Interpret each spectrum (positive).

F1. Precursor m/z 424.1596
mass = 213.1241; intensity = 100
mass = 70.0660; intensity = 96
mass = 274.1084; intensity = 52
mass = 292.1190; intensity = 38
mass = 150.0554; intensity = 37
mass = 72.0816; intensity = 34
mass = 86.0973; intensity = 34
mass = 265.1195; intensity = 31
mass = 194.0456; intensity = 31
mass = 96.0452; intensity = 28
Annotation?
Mass differences fit C5H8O4 to 292.1190. By mass alone: 96.0452 C5H6NO+, 86.0973 C5H12N+, 72.0816 C4H10N+, 70.0660 C4H8N+. Possible markers: 86.0973 (leucine or isoleucine immonium), 70.0660 (proline immonium). No formula scored well. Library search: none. Retention 7.3 min.

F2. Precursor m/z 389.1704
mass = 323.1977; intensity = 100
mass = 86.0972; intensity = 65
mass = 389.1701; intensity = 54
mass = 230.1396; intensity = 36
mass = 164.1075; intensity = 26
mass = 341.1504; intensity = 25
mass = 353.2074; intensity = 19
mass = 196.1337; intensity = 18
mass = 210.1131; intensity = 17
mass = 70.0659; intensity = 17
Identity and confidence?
By mass alone: 164.1075 C10H14NO+, 86.0972 C5H12N+, 70.0659 C4H8N+. Possible markers: 86.0972 (leucine or isoleucine immonium), 70.0659 (proline immonium). No formula scored well. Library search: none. Retention 7.4 min.

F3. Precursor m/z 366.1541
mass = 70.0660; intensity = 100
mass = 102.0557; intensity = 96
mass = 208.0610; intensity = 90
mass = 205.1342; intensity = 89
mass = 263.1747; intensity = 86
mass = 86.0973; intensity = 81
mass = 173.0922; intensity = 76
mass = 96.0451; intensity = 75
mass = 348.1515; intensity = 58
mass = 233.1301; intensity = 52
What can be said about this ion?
By mass alone: 102.0557 C4H8NO2+, 96.0451 C5H6NO+, 86.0973 C5H12N+, 70.0660 C4H8N+. Possible markers: 86.0973 (leucine or isoleucine immonium), 70.0660 (proline immonium). No formula scored well. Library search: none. Retention 7.3 min.

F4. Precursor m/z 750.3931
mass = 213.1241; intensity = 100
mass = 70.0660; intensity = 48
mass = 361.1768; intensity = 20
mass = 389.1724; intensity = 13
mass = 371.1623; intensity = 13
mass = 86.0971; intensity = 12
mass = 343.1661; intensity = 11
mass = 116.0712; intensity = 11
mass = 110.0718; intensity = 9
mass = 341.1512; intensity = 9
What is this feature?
By mass alone: 116.0712 C5H10NO2+, 110.0718 C5H8N3+, 86.0971 C5H12N+, 70.0660 C4H8N+. Possible markers: 70.0660 (proline immonium). No formula scored well. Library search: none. Retention 7.4 min.

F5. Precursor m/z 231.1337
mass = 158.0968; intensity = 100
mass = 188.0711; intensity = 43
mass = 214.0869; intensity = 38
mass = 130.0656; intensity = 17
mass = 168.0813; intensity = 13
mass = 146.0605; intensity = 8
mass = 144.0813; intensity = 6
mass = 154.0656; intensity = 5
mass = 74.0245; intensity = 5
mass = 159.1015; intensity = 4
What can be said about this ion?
No formula scored well. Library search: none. Retention 7.4 min.

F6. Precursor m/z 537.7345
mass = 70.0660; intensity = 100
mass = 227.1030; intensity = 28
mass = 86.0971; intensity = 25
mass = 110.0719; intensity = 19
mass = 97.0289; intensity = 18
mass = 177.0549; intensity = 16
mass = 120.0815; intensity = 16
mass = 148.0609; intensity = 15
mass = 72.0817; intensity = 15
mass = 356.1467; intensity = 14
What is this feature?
By mass alone: 120.0815 C8H10N+, 110.0719 C5H8N3+, 97.0289 C5H5O2+, 86.0971 C5H12N+, 72.0817 C4H10N+, 70.0660 C4H8N+. Possible markers: 120.0815 (phenylalanine immonium), 110.0719 (histidine immonium), 86.0971 (leucine or isoleucine immonium). No formula scored well. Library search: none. Retention 7.5 min.

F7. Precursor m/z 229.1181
mass = 70.0659; intensity = 100; label = C4H8N+
mass = 181.0977; intensity = 88; label = C9H13N2O2+ (CH4O2 lost)
mass = 127.0507; intensity = 72; label = C5H7N2O2+
mass = 151.0870; intensity = 26; label = C8H11N2O+ (C2H6O3 lost)
mass = 183.1138; intensity = 23; label = C9H15N2O2+ (CH2O2 lost)
mass = 144.1024; intensity = 19; label = C7H14NO2+ (C3H3NO2 lost)
mass = 193.0978; intensity = 19; label = C10H13N2O2+ (2 H2O lost)
mass = 86.0972; intensity = 14; label = C5H12N+
mass = 211.1085; intensity = 11; label = C10H15N2O3+ (H2O lost)
mass = 116.0712; intensity = 11; label = C5H10NO2+
Annotation?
C10H17N2O4+; most likely C10H16N2O4 as [M+H]+. No structure assigned. Class: Carboxylic acids and derivatives. Confidence 0.86. Retention 7.5 min.

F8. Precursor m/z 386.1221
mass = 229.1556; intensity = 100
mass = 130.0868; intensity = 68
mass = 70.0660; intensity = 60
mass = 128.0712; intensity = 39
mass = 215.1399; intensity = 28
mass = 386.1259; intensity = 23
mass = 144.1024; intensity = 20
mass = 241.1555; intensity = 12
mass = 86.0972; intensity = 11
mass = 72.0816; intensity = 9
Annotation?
By mass alone: 144.1024 C7H14NO2+, 130.0868 C6H12NO2+, 128.0712 C6H10NO2+, 86.0972 C5H12N+, 72.0816 C4H10N+, 70.0660 C4H8N+. Possible markers: 70.0660 (proline immonium). Formula candidates: C12H24N3O9S+ 0.33. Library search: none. Retention 7.4 min.

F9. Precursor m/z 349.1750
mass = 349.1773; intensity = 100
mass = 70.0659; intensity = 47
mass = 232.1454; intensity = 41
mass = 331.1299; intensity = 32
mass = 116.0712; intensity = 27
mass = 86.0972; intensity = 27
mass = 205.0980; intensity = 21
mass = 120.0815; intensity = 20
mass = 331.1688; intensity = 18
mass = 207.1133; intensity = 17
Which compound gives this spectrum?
By mass alone: 120.0815 C8H10N+, 116.0712 C5H10NO2+, 86.0972 C5H12N+, 70.0659 C4H8N+. Possible markers: 120.0815 (phenylalanine immonium), 86.0972 (leucine or isoleucine immonium), 70.0659 (proline immonium). No formula scored well. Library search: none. Retention 7.3 min.

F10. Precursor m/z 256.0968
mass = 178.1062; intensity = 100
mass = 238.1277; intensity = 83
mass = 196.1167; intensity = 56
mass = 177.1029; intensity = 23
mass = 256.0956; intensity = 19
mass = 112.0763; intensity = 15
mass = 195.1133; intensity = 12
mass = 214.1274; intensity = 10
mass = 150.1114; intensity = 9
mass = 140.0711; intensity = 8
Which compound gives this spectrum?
By mass alone: 140.0711 C7H10NO2+, 112.0763 C6H10NO+. No formula scored well. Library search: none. Retention 7.3 min.

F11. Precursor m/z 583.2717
mass = 86.0972; intensity = 100; label = C5H12N+
mass = 70.0660; intensity = 96; label = C4H8N+
mass = 116.0714; intensity = 33; label = C5H10NO2+
mass = 213.1241; intensity = 18; label = C10H17N2O3+
mass = 110.0719; intensity = 16; label = C5H8N3+
mass = 72.0816; intensity = 14; label = C4H10N+
mass = 228.1364; intensity = 14
mass = 288.1193; intensity = 13
mass = 156.0772; intensity = 12; label = C6H10N3O2+
mass = 354.1660; intensity = 11
What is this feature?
Tentative composition C25H39N6O10+. Confidence 0.53. Retention 7.3 min.

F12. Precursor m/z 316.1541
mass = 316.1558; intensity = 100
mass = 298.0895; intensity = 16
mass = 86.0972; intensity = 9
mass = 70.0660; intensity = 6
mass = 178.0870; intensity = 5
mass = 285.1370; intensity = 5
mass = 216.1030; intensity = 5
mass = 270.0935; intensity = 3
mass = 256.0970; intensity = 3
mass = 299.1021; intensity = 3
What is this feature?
By mass alone: 86.0972 C5H12N+, 70.0660 C4H8N+. Possible markers: 86.0972 (leucine or isoleucine immonium), 70.0660 (proline immonium). No formula scored well. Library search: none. Retention 7.3 min.

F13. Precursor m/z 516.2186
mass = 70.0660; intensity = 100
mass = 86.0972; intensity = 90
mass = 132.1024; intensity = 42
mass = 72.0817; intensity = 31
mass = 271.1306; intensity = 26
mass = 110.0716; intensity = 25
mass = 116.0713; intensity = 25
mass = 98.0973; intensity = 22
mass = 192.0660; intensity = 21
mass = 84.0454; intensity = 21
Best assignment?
By mass alone: 132.1024 C6H14NO2+, 116.0713 C5H10NO2+, 110.0716 C5H8N3+, 98.0973 C6H12N+, 86.0972 C5H12N+, 84.0454 C4H6NO+, 72.0817 C4H10N+, 70.0660 C4H8N+. Possible markers: 110.0716 (histidine immonium), 86.0972 (leucine or isoleucine immonium), 84.0454 (glutamate or glutamine fragment). Formula candidates: C22H34N3O11+ 0.11. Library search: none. Retention 7.3 min.

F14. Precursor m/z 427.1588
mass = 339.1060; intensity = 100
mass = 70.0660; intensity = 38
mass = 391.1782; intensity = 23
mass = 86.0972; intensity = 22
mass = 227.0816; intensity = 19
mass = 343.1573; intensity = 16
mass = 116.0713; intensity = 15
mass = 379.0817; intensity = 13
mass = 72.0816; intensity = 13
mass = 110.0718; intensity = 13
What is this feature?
By mass alone: 116.0713 C5H10NO2+, 110.0718 C5H8N3+, 86.0972 C5H12N+, 72.0816 C4H10N+, 70.0660 C4H8N+. Possible markers: 86.0972 (leucine or isoleucine immonium), 70.0660 (proline immonium). No formula scored well. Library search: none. Retention 7.4 min.

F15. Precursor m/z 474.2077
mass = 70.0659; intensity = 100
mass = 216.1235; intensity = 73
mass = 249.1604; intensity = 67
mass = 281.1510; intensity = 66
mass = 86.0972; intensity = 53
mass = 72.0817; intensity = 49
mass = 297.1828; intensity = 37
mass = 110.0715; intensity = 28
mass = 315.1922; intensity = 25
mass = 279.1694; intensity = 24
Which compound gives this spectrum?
By mass alone: 110.0715 C5H8N3+, 86.0972 C5H12N+, 72.0817 C4H10N+, 70.0659 C4H8N+. Possible markers: 110.0715 (histidine immonium), 86.0972 (leucine or isoleucine immonium), 70.0659 (proline immonium). No formula scored well. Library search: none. Retention 7.5 min.

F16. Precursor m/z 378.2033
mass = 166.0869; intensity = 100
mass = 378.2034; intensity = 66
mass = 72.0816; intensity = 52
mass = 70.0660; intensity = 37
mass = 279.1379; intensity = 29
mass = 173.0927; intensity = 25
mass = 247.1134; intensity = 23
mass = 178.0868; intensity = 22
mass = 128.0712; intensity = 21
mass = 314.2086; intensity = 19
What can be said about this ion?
By mass alone: 173.0927 C7H13N2O3+, 128.0712 C6H10NO2+, 72.0816 C4H10N+, 70.0660 C4H8N+. Possible markers: 70.0660 (proline immonium). No formula scored well. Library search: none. Retention 7.3 min.

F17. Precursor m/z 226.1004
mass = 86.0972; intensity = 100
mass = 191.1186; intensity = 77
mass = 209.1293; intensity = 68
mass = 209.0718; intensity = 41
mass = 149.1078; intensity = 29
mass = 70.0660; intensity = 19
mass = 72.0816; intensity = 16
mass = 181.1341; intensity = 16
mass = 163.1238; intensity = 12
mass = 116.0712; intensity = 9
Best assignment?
By mass alone: 163.1238 C10H15N2+, 149.1078 C9H13N2+, 86.0972 C5H12N+, 72.0816 C4H10N+, 70.0660 C4H8N+. Possible markers: 86.0972 (leucine or isoleucine immonium), 70.0660 (proline immonium). No formula scored well. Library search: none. Retention 7.4 min.

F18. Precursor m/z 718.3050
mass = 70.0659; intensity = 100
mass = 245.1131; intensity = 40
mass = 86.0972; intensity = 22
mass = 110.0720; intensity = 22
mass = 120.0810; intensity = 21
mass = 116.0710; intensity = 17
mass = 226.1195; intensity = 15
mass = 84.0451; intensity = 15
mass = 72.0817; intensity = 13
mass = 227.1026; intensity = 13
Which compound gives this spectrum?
By mass alone: 120.0810 C8H10N+, 116.0710 C5H10NO2+, 110.0720 C5H8N3+, 86.0972 C5H12N+, 84.0451 C4H6NO+, 72.0817 C4H10N+, 70.0659 C4H8N+. Possible markers: 120.0810 (phenylalanine immonium), 110.0720 (histidine immonium), 86.0972 (leucine or isoleucine immonium). No formula scored well. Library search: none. Retention 7.5 min.

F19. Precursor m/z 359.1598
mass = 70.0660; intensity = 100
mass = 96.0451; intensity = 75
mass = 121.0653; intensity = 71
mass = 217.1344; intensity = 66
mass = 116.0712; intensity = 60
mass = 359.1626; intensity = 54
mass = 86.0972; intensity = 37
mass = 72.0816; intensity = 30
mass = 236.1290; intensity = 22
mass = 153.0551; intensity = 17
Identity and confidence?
Formula candidates: C19H23N2O5+ 0.88. The first would be C19H22N2O5 as [M+H]+. Assuming C19H23N2O5+: fragment formulas: 236.1290 C13H18NO3+, 217.1344 C13H17N2O+, 153.0551 C8H9O3+, 121.0653 C8H9O+, 116.0712 C5H10NO2+, 96.0451 C5H6NO+, 86.0972 C5H12N+, 72.0816 C4H10N+, 70.0660 C4H8N+. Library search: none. Retention 7.4 min.

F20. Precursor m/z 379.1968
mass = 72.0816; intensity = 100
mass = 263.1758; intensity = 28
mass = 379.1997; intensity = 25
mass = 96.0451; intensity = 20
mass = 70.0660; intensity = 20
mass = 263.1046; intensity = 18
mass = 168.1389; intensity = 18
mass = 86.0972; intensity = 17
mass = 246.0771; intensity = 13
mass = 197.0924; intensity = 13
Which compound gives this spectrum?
By mass alone: 168.1389 C10H18NO+, 96.0451 C5H6NO+, 86.0972 C5H12N+, 72.0816 C4H10N+, 70.0660 C4H8N+. Possible markers: 86.0972 (leucine or isoleucine immonium), 70.0660 (proline immonium). Formula candidates: C18H27N4O5+ 0.45. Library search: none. Retention 7.4 min.

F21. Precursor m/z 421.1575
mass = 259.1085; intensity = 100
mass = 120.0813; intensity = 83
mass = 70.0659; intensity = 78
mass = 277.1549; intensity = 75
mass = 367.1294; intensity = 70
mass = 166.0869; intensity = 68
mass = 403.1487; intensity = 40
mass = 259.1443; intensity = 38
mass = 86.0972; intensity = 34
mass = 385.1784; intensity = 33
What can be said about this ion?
Mass differences fit H2O to 403.1487. Formula candidates: C24H25N2O3S+ 0.56. The first would be C24H24N2O3S as [M+H]+. Assuming C24H25N2O3S+: peaks explained: 403.1487 C24H23N2O2S+, 367.1294 C24H19N2S+, 259.1443 C15H19N2O2+, 259.1085 C14H15N2O3+, 166.0869 C9H12NO2+, 120.0813 C8H10N+, 86.0972 C5H12N+, 70.0659 C4H8N+. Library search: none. Retention 7.5 min.

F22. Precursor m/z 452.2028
mass = 144.1024; intensity = 100; label = C7H14NO2+
mass = 182.1546; intensity = 73; label = C11H20NO+
mass = 86.0972; intensity = 67; label = C5H12N+
mass = 96.0451; intensity = 62; label = C5H6NO+
mass = 277.1919; intensity = 53; label = C16H25N2O2+
mass = 70.0659; intensity = 45; label = C4H8N+
mass = 130.0502; intensity = 28; label = C5H8NO3+
mass = 162.0769; intensity = 24; label = C6H12NO4+
mass = 263.1400; intensity = 21; label = C14H19N2O3+
mass = 323.1977; intensity = 20; label = C17H27N2O4+
Which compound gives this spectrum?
Tentative composition C21H30N3O8+. This ion alone may not settle the call. Confidence 0.71. Retention 7.5 min.

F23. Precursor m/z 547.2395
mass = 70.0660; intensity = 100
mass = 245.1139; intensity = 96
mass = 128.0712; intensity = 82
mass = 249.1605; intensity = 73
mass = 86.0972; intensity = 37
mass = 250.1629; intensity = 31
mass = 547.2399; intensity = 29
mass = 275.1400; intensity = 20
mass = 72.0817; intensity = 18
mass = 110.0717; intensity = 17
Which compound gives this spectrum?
By mass alone: 128.0712 C6H10NO2+, 110.0717 C5H8N3+, 86.0972 C5H12N+, 72.0817 C4H10N+, 70.0660 C4H8N+. Possible markers: 110.0717 (histidine immonium), 86.0972 (leucine or isoleucine immonium), 70.0660 (proline immonium). No formula scored well. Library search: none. Retention 7.3 min.

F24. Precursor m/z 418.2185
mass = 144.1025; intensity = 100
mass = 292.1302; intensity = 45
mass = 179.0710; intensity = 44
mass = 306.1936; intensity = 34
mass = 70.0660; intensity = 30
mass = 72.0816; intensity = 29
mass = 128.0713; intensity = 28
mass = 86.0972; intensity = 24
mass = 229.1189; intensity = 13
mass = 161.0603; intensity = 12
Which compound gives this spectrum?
By mass alone: 144.1025 C7H14NO2+, 128.0713 C6H10NO2+, 86.0972 C5H12N+, 72.0816 C4H10N+, 70.0660 C4H8N+. Possible markers: 86.0972 (leucine or isoleucine immonium), 70.0660 (proline immonium). No formula scored well. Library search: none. Retention 7.4 min.

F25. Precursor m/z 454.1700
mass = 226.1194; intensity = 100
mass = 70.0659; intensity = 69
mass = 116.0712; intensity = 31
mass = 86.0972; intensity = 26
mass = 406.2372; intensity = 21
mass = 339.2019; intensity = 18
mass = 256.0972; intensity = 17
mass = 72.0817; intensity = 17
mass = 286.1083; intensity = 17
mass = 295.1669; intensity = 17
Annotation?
By mass alone: 116.0712 C5H10NO2+, 86.0972 C5H12N+, 72.0817 C4H10N+, 70.0659 C4H8N+. Possible markers: 86.0972 (leucine or isoleucine immonium), 70.0659 (proline immonium). No formula scored well. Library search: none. Retention 7.3 min.

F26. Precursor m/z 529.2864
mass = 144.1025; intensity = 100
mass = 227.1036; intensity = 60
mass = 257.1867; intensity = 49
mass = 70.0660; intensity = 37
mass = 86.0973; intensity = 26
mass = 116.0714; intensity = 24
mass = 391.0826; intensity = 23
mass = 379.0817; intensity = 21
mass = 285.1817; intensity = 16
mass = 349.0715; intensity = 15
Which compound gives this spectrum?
By mass alone: 144.1025 C7H14NO2+, 116.0714 C5H10NO2+, 86.0973 C5H12N+, 70.0660 C4H8N+. Possible markers: 86.0973 (leucine or isoleucine immonium), 70.0660 (proline immonium). No formula scored well. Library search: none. Retention 7.4 min.

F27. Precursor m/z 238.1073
mass = 238.1079; intensity = 100; label = precursor
mass = 221.1293; intensity = 34
mass = 192.1025; intensity = 28; label = C11H14NO2+ (CH2O2 lost)
mass = 194.1181; intensity = 21; label = C11H16NO2+ (CO2 lost)
mass = 176.1076; intensity = 12; label = C11H14NO+ (CH2O3 lost)
mass = 114.0920; intensity = 11; label = C6H12NO+
mass = 164.1076; intensity = 9; label = C10H14NO+ (C2H2O3 lost)
mass = 197.1293; intensity = 9
mass = 148.0957; intensity = 9
mass = 192.0670; intensity = 8; label = C10H10NO3+ (C2H6O lost)
What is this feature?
Ion formula C12H16NO4+; adduct and structure open. Confidence 0.95. Retention 7.4 min.

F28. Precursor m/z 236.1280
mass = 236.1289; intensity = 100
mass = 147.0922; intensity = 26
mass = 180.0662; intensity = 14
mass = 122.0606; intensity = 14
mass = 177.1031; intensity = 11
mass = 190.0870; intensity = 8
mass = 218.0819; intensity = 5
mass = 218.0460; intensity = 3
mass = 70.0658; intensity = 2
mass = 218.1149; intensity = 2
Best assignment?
C13H18NO3+; most likely C13H17NO3 as [M+H]+. No structure assigned. Retention 7.4 min.

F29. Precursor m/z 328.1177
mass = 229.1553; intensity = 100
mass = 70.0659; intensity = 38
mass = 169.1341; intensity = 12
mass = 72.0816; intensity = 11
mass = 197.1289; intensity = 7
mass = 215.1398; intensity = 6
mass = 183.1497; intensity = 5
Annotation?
Tentative composition C18H18NO5+. This ion alone may not settle the call. Much of the strong signal is not assigned to this ion. Retention 7.3 min.

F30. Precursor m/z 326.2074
mass = 183.1498; intensity = 100; label = C10H19N2O+
mass = 70.0659; intensity = 98; label = C4H8N+
mass = 116.0713; intensity = 26; label = C5H10NO2+
mass = 86.0972; intensity = 23; label = C5H12N+
mass = 192.0854; intensity = 23
mass = 308.1536; intensity = 22
mass = 211.1448; intensity = 19; label = C11H19N2O2+
mass = 168.0660; intensity = 16; label = C8H10NO3+
mass = 280.1652; intensity = 15
mass = 152.0347; intensity = 14; label = C7H6NO3+
Which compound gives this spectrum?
C16H28N3O4+; most likely C16H27N3O4 as [M+H]+. No structure assigned. Class: Carboxylic acids and derivatives. Confidence 0.80. Retention 7.5 min.
Possible structures for C16H27N3O4 [M+H]+ (probability): Ile-Pro-Pro, CCC(C)C(N)C(=O)N1CCCC1C(=O)N1CCCC1C(=O)O (0.20); Pro-Ile-Pro, CCC(C)C(NC(=O)C1CCCN1)C(=O)N1CCCC1C(=O)O (0.16); Leu-Pro-Pro, CC(C)CC(N)C(=O)N1CCCC1C(=O)N1CCCC1C(=O)O (0.09); Pro-Leu-Pro, CC(C)CC(NC(=O)C1CCCN1)C(=O)N1CCCC1C(=O)O (0.08); not listed (0.47)

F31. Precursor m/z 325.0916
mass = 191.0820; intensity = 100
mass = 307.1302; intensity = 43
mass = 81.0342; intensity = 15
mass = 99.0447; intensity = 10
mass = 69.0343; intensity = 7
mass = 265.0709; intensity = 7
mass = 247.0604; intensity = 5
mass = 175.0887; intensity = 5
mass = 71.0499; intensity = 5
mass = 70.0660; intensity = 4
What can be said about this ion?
By mass alone: 99.0447 C5H7O2+, 81.0342 C5H5O+, 69.0343 C4H5O+. No formula scored well. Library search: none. Retention 7.4 min.

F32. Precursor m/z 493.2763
mass = 156.0773; intensity = 100; label = C6H10N3O2+
mass = 86.0972; intensity = 43; label = C5H12N+
mass = 110.0719; intensity = 41; label = C5H8N3+
mass = 70.0659; intensity = 40; label = C4H8N+
mass = 250.1638; intensity = 26
mass = 278.1585; intensity = 17
mass = 249.1603; intensity = 17; label = C14H21N2O2+
mass = 409.2544; intensity = 13
mass = 298.1848; intensity = 13
mass = 367.1670; intensity = 12; label = C21H23N2O4+
What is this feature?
Tentative composition C23H37N6O6+. Confidence 0.57. Retention 7.5 min.

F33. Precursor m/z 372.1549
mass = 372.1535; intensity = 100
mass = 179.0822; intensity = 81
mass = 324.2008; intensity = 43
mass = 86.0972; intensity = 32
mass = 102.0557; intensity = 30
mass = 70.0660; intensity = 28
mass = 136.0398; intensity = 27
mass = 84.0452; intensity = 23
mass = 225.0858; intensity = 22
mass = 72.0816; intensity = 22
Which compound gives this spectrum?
By mass alone: 102.0557 C4H8NO2+, 86.0972 C5H12N+, 84.0452 C4H6NO+, 72.0816 C4H10N+, 70.0660 C4H8N+. Possible markers: 86.0972 (leucine or isoleucine immonium), 84.0452 (glutamate or glutamine fragment), 70.0660 (proline immonium). No formula scored well. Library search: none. Retention 7.3 min.

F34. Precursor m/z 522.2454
mass = 486.2250; intensity = 100; label = C25H32N3O7+ (2 H2O lost)
mass = 232.1188; intensity = 73; label = C10H18NO5+
mass = 70.0660; intensity = 33; label = C4H8N+
mass = 214.1079; intensity = 33; label = C10H16NO4+
mass = 213.1240; intensity = 24; label = C10H17N2O3+
mass = 86.0971; intensity = 16; label = C5H12N+
mass = 438.2031; intensity = 15; label = C24H28N3O5+ (CH8O4 lost)
mass = 360.1928; intensity = 13; label = C19H26N3O4+
mass = 263.1396; intensity = 13; label = C14H19N2O3+
mass = 343.1659; intensity = 13; label = C19H23N2O4+
Identity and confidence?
C25H36N3O9+; most likely C25H35N3O9 as [M+H]+. No structure assigned. A better scan would help confirm this. Confidence 0.86. Retention 7.4 min.
Possible structures for C25H35N3O9 [M+H]+ (probability): O=C(CNC(Cc1ccccc1)C(=O)N1CCCC1C(=O)N1CCCC1C(=O)O)C(O)C(O)C(O)CO (in silico) (0.13); not listed (0.87)

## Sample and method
Source given for the study: cereal vinegar sediment (food)
Instrument: Q Exactive HF-X
Study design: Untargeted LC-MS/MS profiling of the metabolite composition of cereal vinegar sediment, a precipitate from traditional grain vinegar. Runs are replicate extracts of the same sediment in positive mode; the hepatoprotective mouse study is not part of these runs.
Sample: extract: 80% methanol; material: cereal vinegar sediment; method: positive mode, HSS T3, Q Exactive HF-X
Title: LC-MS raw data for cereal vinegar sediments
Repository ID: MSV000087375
